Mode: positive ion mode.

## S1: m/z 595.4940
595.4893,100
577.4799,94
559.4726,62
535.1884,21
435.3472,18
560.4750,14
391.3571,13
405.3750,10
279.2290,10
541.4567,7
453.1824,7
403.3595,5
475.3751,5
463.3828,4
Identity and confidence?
Neutral losses: H2O to 577.4799, 2 H2O to 559.4726. Ion C36H67O6+, likely [M+H]+ of C36H66O6; structure open. Estimated probability 0.84. RT 2.3 min.

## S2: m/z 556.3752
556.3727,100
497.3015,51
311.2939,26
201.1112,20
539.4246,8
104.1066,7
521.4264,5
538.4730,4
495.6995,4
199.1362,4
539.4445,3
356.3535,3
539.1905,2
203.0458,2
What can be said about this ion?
Neutral losses: C3H9N to 497.3015. Probably LPC 22:3, C30H56NO7P, as [M+H-H2O]+. Estimated probability 0.73. RT 2.3 min.

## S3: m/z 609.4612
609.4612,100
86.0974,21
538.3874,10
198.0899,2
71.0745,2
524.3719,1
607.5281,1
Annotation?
Small ions: 86.0974 C5H12N+. Candidate ion formulas, none certain: C38H61N2O4+ 0.10. RT 2.4 min.

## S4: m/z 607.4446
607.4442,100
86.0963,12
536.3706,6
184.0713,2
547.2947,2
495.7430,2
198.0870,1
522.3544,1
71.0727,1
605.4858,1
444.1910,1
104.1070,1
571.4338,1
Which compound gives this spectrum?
Small ions: 104.1070 C5H14NO+, 86.0963 C5H12N+. RT 1.8 min.

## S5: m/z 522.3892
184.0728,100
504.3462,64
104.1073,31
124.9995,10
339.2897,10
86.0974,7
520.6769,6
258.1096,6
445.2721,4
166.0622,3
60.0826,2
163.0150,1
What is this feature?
Small ions: 104.1073 C5H14NO+, 86.0974 C5H12N+. RT 1.8 min.

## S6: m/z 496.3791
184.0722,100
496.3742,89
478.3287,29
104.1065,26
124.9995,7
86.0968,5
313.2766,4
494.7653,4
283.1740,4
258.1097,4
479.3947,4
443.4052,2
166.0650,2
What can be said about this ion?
Ion C25H55NO6P+, likely [M+H]+ of C25H54NO6P; structure open. Likely class: Glycerophospholipids. Estimated probability 0.98. RT 2.4 min.
Candidates for C25H54NO6P [M+H]+, with the chance of each: 1-O-hexadecyl-2-C-methyl-3-phosphatidylcholine, CCCCCCCCCCCCCCCCOCC(C)(O)COP(=O)([O-])OCC[N+](C)(C)C, p=30%; 1-O-Hexadecyl-2-O-methyl-rac-glycero-3-phosphocholine, CCCCCCCCCCCCCCCCOCC(COP(=O)([O-])OCC[N+](C)(C)C)OC, p=6%; none of these, p=64%

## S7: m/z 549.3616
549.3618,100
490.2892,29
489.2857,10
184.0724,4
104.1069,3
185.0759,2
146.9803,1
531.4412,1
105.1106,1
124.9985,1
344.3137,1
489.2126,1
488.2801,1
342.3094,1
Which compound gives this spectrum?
Neutral losses: C3H9N to 490.2892. Small ions: 104.1069 C5H14NO+. RT 2.4 min.

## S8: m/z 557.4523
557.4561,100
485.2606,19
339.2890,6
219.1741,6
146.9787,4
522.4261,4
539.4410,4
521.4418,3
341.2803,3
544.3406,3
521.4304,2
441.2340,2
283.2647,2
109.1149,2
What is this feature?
Neutral losses: H2O to 539.4410, 2 H2O to 521.4304. RT 1.8 min.

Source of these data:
This injection: run type: pooled QC; method: QTOF positive mode
Project: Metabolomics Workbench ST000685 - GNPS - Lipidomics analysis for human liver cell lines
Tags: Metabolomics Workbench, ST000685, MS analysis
